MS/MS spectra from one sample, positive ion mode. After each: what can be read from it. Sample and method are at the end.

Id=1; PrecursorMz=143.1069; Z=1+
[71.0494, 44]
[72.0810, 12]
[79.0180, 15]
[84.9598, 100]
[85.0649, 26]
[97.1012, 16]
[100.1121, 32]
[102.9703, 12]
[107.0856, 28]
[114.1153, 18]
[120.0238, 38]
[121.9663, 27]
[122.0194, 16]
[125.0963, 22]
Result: Tentative composition C8H15O2+. Some main peaks are unassigned, so the spectrum may be mixed. Retention 2.9 min.

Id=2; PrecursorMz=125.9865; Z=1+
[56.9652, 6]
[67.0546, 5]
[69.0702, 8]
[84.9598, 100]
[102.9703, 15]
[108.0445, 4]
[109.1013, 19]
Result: Reads as calcium adduct ion (CaC3H4NO2+). (p = 0.79). Retention 2.9 min.

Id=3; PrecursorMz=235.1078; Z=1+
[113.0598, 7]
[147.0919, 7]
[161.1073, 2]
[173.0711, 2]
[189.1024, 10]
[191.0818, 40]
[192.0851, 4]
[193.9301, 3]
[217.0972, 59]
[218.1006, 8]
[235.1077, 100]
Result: Tentatively 4-(2-hydroxyethyl)-6,7-dimethyl-1H-quinoxaline-2,3-dione, Cc1cc2[nH]c(=O)c(=O)n(CCO)c2cc1C (C12H14N2O3, [M+H]+). (p = 0.54). Retention 2.8 min.
Peak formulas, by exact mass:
- 113.0598 C6H9O2+
- 147.0919 C9H11N2+ loss of C3H4O3
- 161.1073 C10H13N2+ loss of C2H2O3
- 173.0711 C10H9N2O+ loss of C2H6O2
- 189.1024 C11H13N2O+ loss of CH2O2
- 191.0818 C10H11N2O2+ loss of C2H4O
- 217.0972 C12H13N2O2+ loss of H2O
- 235.1077 precursor
Possible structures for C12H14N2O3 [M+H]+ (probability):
- 4-(2-hydroxyethyl)-6,7-dimethyl-1H-quinoxaline-2,3-dione, Cc1cc2[nH]c(=O)c(=O)n(CCO)c2cc1C (0.54)
- not listed (0.46)

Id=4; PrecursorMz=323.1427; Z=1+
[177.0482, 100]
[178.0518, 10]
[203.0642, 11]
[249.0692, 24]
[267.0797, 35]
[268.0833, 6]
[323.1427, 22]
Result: C16H23N2O3S+; most likely C16H22N2O3S as [M+H]+. No structure assigned. (p = 0.76). Retention 2.8 min.
Peak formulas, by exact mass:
- 177.0482 C9H9N2S+
- 203.0642 C11H11N2S+
- 249.0692 C12H13N2O2S+ loss of C4H10O
- 267.0797 C12H15N2O3S+ loss of C4H8
- 323.1427 precursor

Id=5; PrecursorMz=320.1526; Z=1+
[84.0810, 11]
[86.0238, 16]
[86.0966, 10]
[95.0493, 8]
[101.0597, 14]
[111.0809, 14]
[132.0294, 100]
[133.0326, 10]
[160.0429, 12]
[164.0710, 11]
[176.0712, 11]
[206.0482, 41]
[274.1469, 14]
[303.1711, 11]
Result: C14H26NO5S+; most likely C14H25NO5S as [M+H]+. No structure assigned. Likely class: Carboxylic acids and derivatives. (p = 0.89). Retention 2.7 min.
Peak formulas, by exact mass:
- 84.0810 C5H10N+
- 86.0238 C3H4NO2+
- 86.0966 C5H12N+
- 95.0493 C6H7O+
- 101.0597 C5H9O2+
- 111.0809 C7H11O+
- 132.0294 C4H6NO4+
- 160.0429 C6H10NO2S+
- 164.0710 C9H10NO2+
- 176.0712 C10H10NO2+
- 206.0482 C7H12NO4S+
- 274.1469 C13H24NO3S+ loss of CH2O2
Possible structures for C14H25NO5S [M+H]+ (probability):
- CCCCCC(=O)CC(NC(CCSC)C(=O)O)C(=O)O (in silico) (0.17)
- not listed (0.83)

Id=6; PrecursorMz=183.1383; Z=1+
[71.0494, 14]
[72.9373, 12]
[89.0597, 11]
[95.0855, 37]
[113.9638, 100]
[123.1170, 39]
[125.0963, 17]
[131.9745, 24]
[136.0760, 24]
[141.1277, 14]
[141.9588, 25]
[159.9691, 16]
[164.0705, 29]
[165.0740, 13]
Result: C11H19O2+; most likely C11H18O2 as [M+H]+. No structure assigned. Some main peaks are unassigned, so the spectrum may be mixed. Retention 2.9 min.

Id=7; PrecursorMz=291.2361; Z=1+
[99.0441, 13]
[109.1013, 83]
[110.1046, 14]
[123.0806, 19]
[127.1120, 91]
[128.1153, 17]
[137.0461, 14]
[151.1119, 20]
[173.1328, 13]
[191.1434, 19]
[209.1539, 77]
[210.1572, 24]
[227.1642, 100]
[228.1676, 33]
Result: Tentative composition C15H32NO4+. The selected precursor is its M+1 isotope peak. (p = 0.73). Retention 2.9 min.

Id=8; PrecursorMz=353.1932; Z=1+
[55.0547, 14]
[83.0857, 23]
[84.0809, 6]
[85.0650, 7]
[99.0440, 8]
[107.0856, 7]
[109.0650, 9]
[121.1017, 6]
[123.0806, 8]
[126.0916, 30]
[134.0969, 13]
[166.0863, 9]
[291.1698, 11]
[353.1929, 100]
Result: Low-mass fragments fit 134.0969 C9H12N+, 126.0916 C7H12NO+, 123.0806 C8H11O+, 121.1017 C9H13+, 109.0650 C7H9O+, 107.0856 C8H11+, 99.0440 C5H7O2+, 85.0650 C5H9O+, 84.0809 C5H10N+, 83.0857 C6H11+, 55.0547 C4H7+. Commonly read as 84.0809 (lysine or pipecolate immonium), though other structures fit. Retention 3.0 min.

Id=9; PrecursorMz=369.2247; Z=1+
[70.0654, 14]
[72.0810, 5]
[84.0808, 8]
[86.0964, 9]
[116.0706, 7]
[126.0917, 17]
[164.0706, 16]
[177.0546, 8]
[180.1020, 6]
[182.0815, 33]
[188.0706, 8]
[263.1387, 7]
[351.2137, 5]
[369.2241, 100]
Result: Mass differences fit H2O to 351.2137. Low-mass fragments fit 126.0917 C7H12NO+, 116.0706 C5H10NO2+, 86.0964 C5H12N+, 84.0808 C5H10N+, 72.0810 C4H10N+, 70.0654 C4H8N+. Commonly read as 86.0964 (leucine or isoleucine immonium), 84.0808 (lysine or pipecolate immonium), 70.0654 (proline immonium), though other structures fit. Retention 2.7 min.

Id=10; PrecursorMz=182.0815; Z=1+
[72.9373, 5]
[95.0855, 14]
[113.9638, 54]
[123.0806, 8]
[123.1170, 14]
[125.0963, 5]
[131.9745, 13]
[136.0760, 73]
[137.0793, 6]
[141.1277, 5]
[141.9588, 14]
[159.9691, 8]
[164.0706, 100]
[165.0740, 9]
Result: C9H12NO3+; most likely C9H11NO3 as [M+H]+. No structure assigned. (p = 0.89). Retention 2.9 min.
Peak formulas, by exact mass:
- 95.0855 C7H11+ loss of C2HNO3
- 123.0806 C8H11O+ loss of CHNO2
- 136.0760 C8H10NO+ loss of CH2O2
- 164.0706 C9H10NO2+ loss of H2O

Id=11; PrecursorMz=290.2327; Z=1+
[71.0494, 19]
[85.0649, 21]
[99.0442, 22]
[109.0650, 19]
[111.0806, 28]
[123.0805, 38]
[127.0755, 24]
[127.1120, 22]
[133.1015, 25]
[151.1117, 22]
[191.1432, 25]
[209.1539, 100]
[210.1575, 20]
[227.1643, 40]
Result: C15H32NO4+; most likely C15H28O4 as [M+NH4]+. No structure assigned. (p = 0.80). Retention 2.7 min.
Peak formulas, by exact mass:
- 71.0494 C4H7O+
- 85.0649 C5H9O+
- 99.0442 C5H7O2+
- 109.0650 C7H9O+
- 111.0806 C7H11O+
- 123.0805 C8H11O+
- 127.0755 C7H11O2+
- 127.1120 C8H15O+
- 133.1015 C10H13+
- 151.1117 C10H15O+
- 191.1432 C13H19O+ loss of C2H13NO3
- 209.1539 C13H21O2+ loss of C2H11NO2
- 227.1643 C13H23O3+ loss of C2H9NO

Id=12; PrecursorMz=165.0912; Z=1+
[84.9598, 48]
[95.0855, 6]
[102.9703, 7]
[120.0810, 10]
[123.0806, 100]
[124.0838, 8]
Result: Mass differences fit C2H2O to 123.0806. Low-mass fragments fit 123.0806 C8H11O+, 120.0810 C8H10N+, 95.0855 C7H11+. Retention 2.8 min.

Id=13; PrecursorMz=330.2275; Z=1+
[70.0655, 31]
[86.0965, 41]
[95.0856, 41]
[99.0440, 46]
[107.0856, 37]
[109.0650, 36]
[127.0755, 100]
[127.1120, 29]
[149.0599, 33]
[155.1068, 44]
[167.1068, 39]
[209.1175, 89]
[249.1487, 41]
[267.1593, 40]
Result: Tentative composition C17H32NO5+. (p = 0.79). Retention 2.8 min.
Peak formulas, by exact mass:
- 95.0856 C7H11+
- 99.0440 C5H7O2+
- 107.0856 C8H11+
- 109.0650 C7H9O+
- 127.0755 C7H11O2+
- 127.1120 C8H15O+
- 149.0599 C9H9O2+
- 155.1068 C9H15O2+
- 167.1068 C10H15O2+
- 249.1487 C15H21O3+ loss of C2H11NO2
- 267.1593 C15H23O4+ loss of C2H9NO

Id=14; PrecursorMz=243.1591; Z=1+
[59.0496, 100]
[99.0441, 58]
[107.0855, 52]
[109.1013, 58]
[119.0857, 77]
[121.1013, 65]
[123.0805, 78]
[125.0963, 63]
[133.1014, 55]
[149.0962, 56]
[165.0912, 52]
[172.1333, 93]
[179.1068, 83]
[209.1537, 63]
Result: Low-mass fragments fit 172.1333 C9H18NO2+, 125.0963 C8H13O+, 123.0805 C8H11O+, 121.1013 C9H13+, 109.1013 C8H13+, 107.0855 C8H11+, 99.0441 C5H7O2+, 59.0496 C3H7O+. Retention 2.7 min.

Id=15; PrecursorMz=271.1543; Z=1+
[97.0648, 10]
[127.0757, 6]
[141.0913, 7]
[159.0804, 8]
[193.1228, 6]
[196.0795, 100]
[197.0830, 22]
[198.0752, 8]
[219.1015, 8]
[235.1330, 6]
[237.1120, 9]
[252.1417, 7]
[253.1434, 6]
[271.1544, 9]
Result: Ion formula C14H23O5+; adduct and structure open. A better scan would help confirm this. Some main peaks are unassigned, so the spectrum may be mixed. Retention 2.7 min.

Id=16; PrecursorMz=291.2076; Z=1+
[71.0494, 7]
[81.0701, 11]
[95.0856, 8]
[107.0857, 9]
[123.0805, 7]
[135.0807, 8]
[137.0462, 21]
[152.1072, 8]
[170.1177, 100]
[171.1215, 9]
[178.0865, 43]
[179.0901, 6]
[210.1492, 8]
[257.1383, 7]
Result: Tentative composition C17H27N2O2+. A better scan would help confirm this. (p = 0.72). Retention 3.0 min.
Peak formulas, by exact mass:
- 71.0494 C4H7O+
- 81.0701 C6H9+
- 95.0856 C7H11+
- 107.0857 C8H11+
- 123.0805 C8H11O+
- 135.0807 C9H11O+
- 152.1072 C9H14NO+
- 170.1177 C9H16NO2+
- 178.0865 C10H12NO2+
- 210.1492 C12H20NO2+ loss of C5H7N

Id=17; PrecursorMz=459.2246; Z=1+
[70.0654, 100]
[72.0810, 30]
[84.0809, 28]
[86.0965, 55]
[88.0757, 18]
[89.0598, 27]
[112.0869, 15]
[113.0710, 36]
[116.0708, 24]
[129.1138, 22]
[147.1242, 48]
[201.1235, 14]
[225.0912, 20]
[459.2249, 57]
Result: C23H31N4O6+; most likely C23H30N4O6 as [M+H]+. No structure assigned. A better scan would help confirm this. (p = 0.84). Retention 2.8 min.
Peak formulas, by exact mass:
- 70.0654 C4H8N+
- 72.0810 C4H10N+
- 84.0809 C5H10N+
- 86.0965 C5H12N+
- 88.0757 C4H10NO+
- 112.0869 C5H10N3+
- 113.0710 C5H9N2O+
- 116.0708 C5H10NO2+
- 129.1138 C5H13N4+
- 147.1242 C5H15N4O+
- 201.1235 C9H17N2O3+
- 225.0912 C15H13O2+
- 459.2249 precursor

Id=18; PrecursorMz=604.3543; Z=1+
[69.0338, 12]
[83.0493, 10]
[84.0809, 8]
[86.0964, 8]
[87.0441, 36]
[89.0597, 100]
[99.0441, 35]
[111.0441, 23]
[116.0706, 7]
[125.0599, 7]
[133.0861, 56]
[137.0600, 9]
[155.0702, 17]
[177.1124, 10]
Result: C26H54NO14+; most likely C26H50O14 as [M+NH4]+. No structure assigned. (p = 0.90). Retention 2.7 min.
Peak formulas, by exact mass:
- 69.0338 C4H5O+
- 83.0493 C5H7O+
- 87.0441 C4H7O2+
- 89.0597 C4H9O2+
- 99.0441 C5H7O2+
- 111.0441 C6H7O2+
- 125.0599 C7H9O2+
- 133.0861 C6H13O3+
- 137.0600 C8H9O2+
- 155.0702 C8H11O3+
- 177.1124 C8H17O4+
Possible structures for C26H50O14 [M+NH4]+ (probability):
- OCCOCCOCCOCCOCCOC1COC2C(OCCOCCOCCOCCOCCO)COC12 (in silico) (0.11)
- OCCOCCOCCOCCOCCOCCOC1COC2C(OCCOCCOCCOCCO)COC12 (in silico) (0.04)
- not listed (0.85)

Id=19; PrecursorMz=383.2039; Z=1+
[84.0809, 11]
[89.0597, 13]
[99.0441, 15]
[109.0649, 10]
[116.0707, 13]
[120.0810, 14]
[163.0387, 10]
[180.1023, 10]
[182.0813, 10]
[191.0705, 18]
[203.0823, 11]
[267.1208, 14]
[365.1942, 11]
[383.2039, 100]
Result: Mass differences fit H2O to 365.1942. Low-mass fragments fit 120.0810 C8H10N+, 116.0707 C5H10NO2+, 109.0649 C7H9O+, 99.0441 C5H7O2+, 89.0597 C4H9O2+, 84.0809 C5H10N+. Commonly read as 120.0810 (phenylalanine immonium), 89.0597 (polyethylene glycol unit), 84.0809 (lysine or pipecolate immonium), though other structures fit. Retention 2.9 min.

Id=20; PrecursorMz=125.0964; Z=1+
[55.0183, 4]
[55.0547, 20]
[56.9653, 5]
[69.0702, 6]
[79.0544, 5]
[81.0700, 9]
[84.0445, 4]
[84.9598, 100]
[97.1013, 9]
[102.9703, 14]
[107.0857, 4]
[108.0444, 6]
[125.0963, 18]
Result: C8H13O+; most likely C8H12O as [M+H]+. No structure assigned. Some main peaks are unassigned, so the spectrum may be mixed. Retention 3.0 min.

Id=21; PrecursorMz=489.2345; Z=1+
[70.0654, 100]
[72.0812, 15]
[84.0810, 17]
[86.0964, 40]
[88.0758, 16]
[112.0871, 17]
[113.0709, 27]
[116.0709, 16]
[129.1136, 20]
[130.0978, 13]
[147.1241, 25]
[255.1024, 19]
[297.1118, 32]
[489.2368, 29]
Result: C24H33N4O7+; most likely C24H32N4O7 as [M+H]+. No structure assigned. A better scan would help confirm this. (p = 0.81). Retention 2.8 min.
Peak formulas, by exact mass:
- 70.0654 C4H8N+
- 72.0812 C4H10N+
- 84.0810 C5H10N+
- 86.0964 C5H12N+
- 88.0758 C4H10NO+
- 112.0871 C5H10N3+
- 113.0709 C5H9N2O+
- 116.0709 C5H10NO2+
- 129.1136 C5H13N4+
- 130.0978 C5H12N3O+
- 147.1241 C5H15N4O+
- 255.1024 C16H15O3+
- 297.1118 C18H17O4+
- 489.2368 precursor

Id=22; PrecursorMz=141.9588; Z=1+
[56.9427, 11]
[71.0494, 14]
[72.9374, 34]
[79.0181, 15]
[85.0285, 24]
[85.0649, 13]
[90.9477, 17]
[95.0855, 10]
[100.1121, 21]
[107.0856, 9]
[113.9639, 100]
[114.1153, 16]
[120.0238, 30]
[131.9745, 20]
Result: Likely inorganic or metal-containing ion. (p = 0.80). Retention 2.9 min.

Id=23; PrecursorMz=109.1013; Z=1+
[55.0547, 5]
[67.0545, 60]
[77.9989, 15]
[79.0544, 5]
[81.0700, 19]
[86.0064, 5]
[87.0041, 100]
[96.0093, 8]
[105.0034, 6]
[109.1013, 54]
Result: Ion formula C8H13+; adduct and structure open. A better scan would help confirm this. Retention 2.9 min.

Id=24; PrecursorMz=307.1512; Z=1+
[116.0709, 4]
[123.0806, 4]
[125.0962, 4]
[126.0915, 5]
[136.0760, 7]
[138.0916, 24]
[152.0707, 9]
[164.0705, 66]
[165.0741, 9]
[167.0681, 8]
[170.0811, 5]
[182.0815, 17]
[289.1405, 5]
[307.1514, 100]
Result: Ion formula C15H24NaO5+; adduct and structure open. This ion alone may not settle the call. Some main peaks are unassigned, so the spectrum may be mixed. Retention 2.8 min.

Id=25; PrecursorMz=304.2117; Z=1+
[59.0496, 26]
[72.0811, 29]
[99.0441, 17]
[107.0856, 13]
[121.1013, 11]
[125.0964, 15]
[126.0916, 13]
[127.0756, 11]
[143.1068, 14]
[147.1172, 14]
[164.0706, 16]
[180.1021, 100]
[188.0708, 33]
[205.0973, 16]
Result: Tentative composition C15H30NO5+. A better scan would help confirm this. (p = 0.74). Retention 2.7 min.
Peak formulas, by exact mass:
- 59.0496 C3H7O+
- 99.0441 C5H7O2+
- 107.0856 C8H11+
- 121.1013 C9H13+
- 125.0964 C8H13O+
- 127.0756 C7H11O2+
- 143.1068 C8H15O2+
- 147.1172 C11H15+
- 164.0706 C9H10NO2+

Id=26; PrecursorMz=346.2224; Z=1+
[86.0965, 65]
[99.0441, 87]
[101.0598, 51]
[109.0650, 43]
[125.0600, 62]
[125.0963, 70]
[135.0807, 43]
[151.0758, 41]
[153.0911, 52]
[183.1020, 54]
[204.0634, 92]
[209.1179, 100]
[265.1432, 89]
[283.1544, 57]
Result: Tentative composition C17H32NO6+. (p = 0.81). Retention 2.7 min.
Peak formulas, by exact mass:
- 99.0441 C5H7O2+
- 101.0598 C5H9O2+
- 109.0650 C7H9O+
- 125.0600 C7H9O2+
- 125.0963 C8H13O+
- 135.0807 C9H11O+
- 151.0758 C9H11O2+
- 153.0911 C9H13O2+
- 183.1020 C10H15O3+
- 265.1432 C15H21O4+ loss of C2H11NO2
- 283.1544 C15H23O5+ loss of C2H9NO

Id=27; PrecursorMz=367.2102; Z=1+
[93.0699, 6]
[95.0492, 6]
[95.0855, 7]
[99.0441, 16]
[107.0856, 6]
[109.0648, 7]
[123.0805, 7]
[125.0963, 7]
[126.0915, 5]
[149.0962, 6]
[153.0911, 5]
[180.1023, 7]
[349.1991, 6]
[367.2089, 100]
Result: Mass differences fit H2O to 349.1991. Low-mass fragments fit 149.0962 C10H13O+, 126.0915 C7H12NO+, 125.0963 C8H13O+, 123.0805 C8H11O+, 109.0648 C7H9O+, 107.0856 C8H11+, 99.0441 C5H7O2+, 95.0855 C7H11+, 95.0492 C6H7O+, 93.0699 C7H9+. Tentative formulas, best first: C19H28N4NaO2+ (100% of fragment height). Retention 3.0 min.

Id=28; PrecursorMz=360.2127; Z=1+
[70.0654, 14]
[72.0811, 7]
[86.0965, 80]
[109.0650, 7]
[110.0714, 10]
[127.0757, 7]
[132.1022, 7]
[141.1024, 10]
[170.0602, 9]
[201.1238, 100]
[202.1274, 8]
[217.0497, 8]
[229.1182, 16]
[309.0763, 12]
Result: [M+H]+ of C16H29N3O6; a weak lead is Asp-Ile-Leu, CCC(C)C(NC(=O)C(N)CC(=O)O)C(=O)NC(CC(C)C)C(=O)O or something close to it. Likely class: Polypeptides. (p = 0.50). Retention 2.7 min.
Peak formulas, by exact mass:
- 70.0654 C4H8N+
- 72.0811 C4H10N+
- 86.0965 C5H12N+
- 109.0650 C7H9O+
- 110.0714 C5H8N3+
- 127.0757 C7H11O2+
- 132.1022 C6H14NO2+
- 141.1024 C7H13N2O+
- 170.0602 C11H8NO+
- 201.1238 C9H17N2O3+
- 229.1182 C10H17N2O4+

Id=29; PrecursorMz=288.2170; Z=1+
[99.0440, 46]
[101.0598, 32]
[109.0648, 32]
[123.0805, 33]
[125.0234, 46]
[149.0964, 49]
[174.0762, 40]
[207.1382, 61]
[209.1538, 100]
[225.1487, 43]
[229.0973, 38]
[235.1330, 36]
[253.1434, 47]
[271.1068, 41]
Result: Tentative composition C15H30NO4+. (p = 0.78). Retention 2.7 min.
Peak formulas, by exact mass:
- 99.0440 C5H7O2+
- 101.0598 C5H9O2+
- 109.0648 C7H9O+
- 123.0805 C8H11O+
- 125.0234 C6H5O3+
- 149.0964 C10H13O+
- 174.0762 C7H12NO4+
- 207.1382 C13H19O2+ loss of C2H11NO2
- 209.1538 C13H21O2+ loss of C2H9NO2
- 225.1487 C13H21O3+ loss of C2H9NO
